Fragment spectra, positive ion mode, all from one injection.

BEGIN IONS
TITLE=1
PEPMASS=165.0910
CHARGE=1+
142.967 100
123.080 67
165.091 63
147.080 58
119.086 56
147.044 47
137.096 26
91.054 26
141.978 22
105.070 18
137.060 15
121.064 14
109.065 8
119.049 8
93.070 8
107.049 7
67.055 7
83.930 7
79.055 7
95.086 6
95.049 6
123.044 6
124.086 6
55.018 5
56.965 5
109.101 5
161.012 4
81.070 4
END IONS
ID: The ion is C10H13O2+. Eluted at 117 s.
Peak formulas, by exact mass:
  55.018 C3H3O+ (C7H10O lost)
  67.055 C5H7+ (C5H6O2 lost)
  79.055 C6H7+ (C4H6O2 lost)
  81.070 C6H9+ (C4H4O2 lost)
  91.054 C7H7+ (C3H6O2 lost)
  93.070 C7H9+ (C3H4O2 lost)
  95.049 C6H7O+ (C4H6O lost)
  95.086 C7H11+ (C3H2O2 lost)
  105.070 C8H9+ (C2H4O2 lost)
  107.049 C7H7O+ (C3H6O lost)
  109.065 C7H9O+ (C3H4O lost)
  109.101 C8H13+ (C2O2 lost)
  119.049 C8H7O+ (C2H6O lost)
  119.086 C9H11+ (CH2O2 lost)
  121.064 C8H9O+ (C2H4O lost)
  123.044 C7H7O2+ (C3H6 lost)
  123.080 C8H11O+ (C2H2O lost)
  137.060 C8H9O2+ (C2H4 lost)
  137.096 C9H13O+ (CO lost)
  147.080 C10H11O+ (H2O lost)
  165.091 precursor

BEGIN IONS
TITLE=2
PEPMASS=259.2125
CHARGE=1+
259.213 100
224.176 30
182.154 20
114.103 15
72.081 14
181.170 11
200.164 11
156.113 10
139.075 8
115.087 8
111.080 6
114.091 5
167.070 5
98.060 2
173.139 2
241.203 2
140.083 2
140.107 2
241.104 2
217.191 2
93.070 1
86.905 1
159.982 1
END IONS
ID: Tentative composition C12H27N4O2+. Eluted at 121 s.
Peak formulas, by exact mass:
  72.081 C4H10N+ (C8H17N3O2 lost)
  93.070 C7H9+ (C5H18N4O2 lost)
  98.060 C5H8NO+ (C7H19N3O lost)
  111.080 C7H11O+ (C5H16N4O lost)
  114.091 C6H12NO+ (C6H15N3O lost)
  114.103 C5H12N3+ (C7H15NO2 lost)
  115.087 C5H11N2O+ (C7H16N2O lost)
  139.075 C8H11O2+ (C4H16N4 lost)
  140.083 C6H10N3O+ (C6H17NO lost)
  140.107 C8H14NO+ (C4H13N3O lost)
  156.113 C7H14N3O+ (C5H13NO lost)
  173.139 C7H17N4O+ (C5H10O lost)
  181.170 C11H21N2+ (CH6N2O2 lost)
  182.154 C11H20NO+ (CH7N3O lost)
  200.164 C11H22NO2+ (CH5N3 lost)
  217.191 C11H25N2O2+ (CH2N2 lost)
  224.176 C12H22N3O+ (H2O + NH3 lost)
  241.203 C12H25N4O+ (H2O lost)
  259.213 precursor
Candidates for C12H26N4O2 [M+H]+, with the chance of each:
  11% CCCCC(O)CC(=O)NCCCCNC(=N)N (in silico)
  89% other

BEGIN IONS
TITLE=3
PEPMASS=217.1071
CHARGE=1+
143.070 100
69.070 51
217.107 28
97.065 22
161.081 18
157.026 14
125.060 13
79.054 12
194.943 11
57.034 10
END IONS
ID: Tentative composition C10H17O5+. Eluted at 125 s.
Peak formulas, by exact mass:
  57.034 C3H5O+ (C7H12O4 lost)
  69.070 C5H9+ (C5H8O5 lost)
  79.054 C6H7+ (C4H10O5 lost)
  97.065 C6H9O+ (C4H8O4 lost)
  125.060 C7H9O2+ (C3H8O3 lost)
  143.070 C7H11O3+ (C3H6O2 lost)
  161.081 C7H13O4+ (C3H4O lost)
  217.107 precursor

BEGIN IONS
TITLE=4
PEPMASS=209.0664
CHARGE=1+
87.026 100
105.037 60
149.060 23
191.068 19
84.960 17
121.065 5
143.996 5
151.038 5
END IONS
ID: Tentative composition C8H17O2S2+. Eluted at 126 s.
Peak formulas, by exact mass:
  87.026 C4H7S+ (C4H10O2S lost)
  105.037 C4H9OS+ (C4H8OS lost)

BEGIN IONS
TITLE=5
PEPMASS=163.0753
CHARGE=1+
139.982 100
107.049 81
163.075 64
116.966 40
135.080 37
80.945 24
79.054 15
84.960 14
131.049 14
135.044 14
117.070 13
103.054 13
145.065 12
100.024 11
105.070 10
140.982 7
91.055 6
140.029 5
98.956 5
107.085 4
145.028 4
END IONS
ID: The ion is C10H11O2+. Possibly formed in the source. Eluted at 130 s.
Peak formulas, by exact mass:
  79.054 C6H7+ (C4H4O2 lost)
  91.055 C7H7+ (C3H4O2 lost)
  103.054 C8H7+ (C2H4O2 lost)
  105.070 C8H9+ (C2H2O2 lost)
  107.049 C7H7O+ (C3H4O lost)
  107.085 C8H11+ (C2O2 lost)
  117.070 C9H9+ (CH2O2 lost)
  131.049 C9H7O+ (CH4O lost)
  135.044 C8H7O2+ (C2H4 lost)
  135.080 C9H11O+ (CO lost)
  145.065 C10H9O+ (H2O lost)
  163.075 precursor

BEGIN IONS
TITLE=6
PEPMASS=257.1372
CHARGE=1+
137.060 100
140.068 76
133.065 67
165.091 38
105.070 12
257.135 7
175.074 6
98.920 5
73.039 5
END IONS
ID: Tentatively 2-[4-(3-Hydroxypropyl)-2-methoxyphenoxy]-1,3-propanediol, COc1cc(CCCO)ccc1OC(CO)CO (C13H20O5, [M+H]+). Eluted at 137 s.
Peak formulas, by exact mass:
  105.070 C8H9+ (C5H12O5 lost)
  133.065 C9H9O+ (C4H12O4 lost)
  137.060 C8H9O2+ (C5H12O3 lost)
  165.091 C10H13O2+ (C3H8O3 lost)
Candidates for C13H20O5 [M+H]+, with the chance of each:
  61% 2-[4-(3-Hydroxypropyl)-2-methoxyphenoxy]-1,3-propanediol, COc1cc(CCCO)ccc1OC(CO)CO
  39% other

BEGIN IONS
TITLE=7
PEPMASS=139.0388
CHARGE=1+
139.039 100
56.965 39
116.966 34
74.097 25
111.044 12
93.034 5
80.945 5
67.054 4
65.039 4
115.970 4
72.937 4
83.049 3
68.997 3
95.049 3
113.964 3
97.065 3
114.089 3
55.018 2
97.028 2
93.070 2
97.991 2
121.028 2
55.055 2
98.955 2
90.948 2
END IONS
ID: The ion is C7H7O3+. Eluted at 145 s.

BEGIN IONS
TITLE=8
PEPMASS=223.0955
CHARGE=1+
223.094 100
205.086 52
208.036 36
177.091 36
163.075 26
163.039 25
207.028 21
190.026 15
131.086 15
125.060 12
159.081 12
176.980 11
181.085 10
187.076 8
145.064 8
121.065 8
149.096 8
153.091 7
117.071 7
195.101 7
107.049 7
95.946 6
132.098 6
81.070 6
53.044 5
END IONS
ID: Losses from the precursor: H2O to 205.086, CH2O2 to 177.091, C2H4O2 to 163.075, CH2O2 + H2O to 159.081. Small ions: 149.096 C10H13O+, 131.086 C10H11+, 125.060 C7H9O2+, 121.065 C8H9O+, 107.049 C7H7O+, 81.070 C6H9+. No confident formula. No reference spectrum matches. Eluted at 149 s.

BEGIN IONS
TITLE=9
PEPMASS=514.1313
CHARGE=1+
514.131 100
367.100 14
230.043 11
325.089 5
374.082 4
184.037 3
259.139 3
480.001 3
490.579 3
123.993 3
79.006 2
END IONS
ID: Tentative composition C23H25NNaO11+. This ion alone may not settle the call. Eluted at 156 s.
Peak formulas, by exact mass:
  79.006 C4HNO+•
  184.037 C9H7NNaO2+
  230.043 C10H9NNaO4+
  325.089 C13H18NaO8+ (C10H7NO3 lost)
  367.100 C15H20NaO9+ (C8H5NO2 lost)
  374.082 C13H19NaO11+•
  514.131 precursor

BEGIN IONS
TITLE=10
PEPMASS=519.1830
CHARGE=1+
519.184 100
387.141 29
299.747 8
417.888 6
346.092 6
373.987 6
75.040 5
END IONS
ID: Tentative composition C24H32NaO11+. Eluted at 157 s.

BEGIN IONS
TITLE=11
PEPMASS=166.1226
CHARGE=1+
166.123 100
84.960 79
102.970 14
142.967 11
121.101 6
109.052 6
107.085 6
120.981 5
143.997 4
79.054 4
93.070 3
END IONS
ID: Tentative composition C10H16NO+. Much of the strong signal is not assigned to this ion. Eluted at 159 s.

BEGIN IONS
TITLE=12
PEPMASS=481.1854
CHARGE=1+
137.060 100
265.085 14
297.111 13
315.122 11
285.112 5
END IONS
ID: Tentative composition C27H29O8+. Eluted at 160 s.
Peak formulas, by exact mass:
  137.060 C8H9O2+
  265.085 C17H13O3+
  285.112 C17H17O4+ (C10H12O4 lost)
  315.122 C18H19O5+ (C9H10O3 lost)

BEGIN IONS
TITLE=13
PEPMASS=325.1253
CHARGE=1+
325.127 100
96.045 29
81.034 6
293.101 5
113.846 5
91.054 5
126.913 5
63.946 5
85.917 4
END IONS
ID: Tentative composition C14H22NaO7+. This ion alone may not settle the call. Eluted at 162 s.

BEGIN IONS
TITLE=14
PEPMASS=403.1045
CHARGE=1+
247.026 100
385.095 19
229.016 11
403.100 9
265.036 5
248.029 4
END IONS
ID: Losses from the precursor: H2O to 385.095. Ranked ion formulas (unconfirmed): C11H24N4O8PS+ (score 0.20, explains 87%). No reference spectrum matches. Eluted at 163 s.

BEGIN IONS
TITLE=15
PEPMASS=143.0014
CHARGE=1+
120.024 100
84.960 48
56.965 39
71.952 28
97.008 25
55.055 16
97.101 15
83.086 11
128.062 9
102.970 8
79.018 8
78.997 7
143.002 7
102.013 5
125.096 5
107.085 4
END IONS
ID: Likely calcium adduct ion: CaC4H7O3+. Eluted at 164 s.

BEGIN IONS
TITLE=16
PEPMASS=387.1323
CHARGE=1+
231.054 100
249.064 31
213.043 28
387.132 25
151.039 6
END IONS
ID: Ranked ion formulas (unconfirmed): C15H23N4O6S+ (score 0.10, explains 100%). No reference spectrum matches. Eluted at 164 s.

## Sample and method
Source given for the study: C57BL/6N
Instrument: Q Exactive
Extract: methanol-water (1:1)
Method: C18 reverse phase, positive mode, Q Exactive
Time: surgery
Latitude and longitude as deposited: 42.06 N, 87.67 W
Material: rodent bedding
Dataset: ONR Primary - Stool
Repository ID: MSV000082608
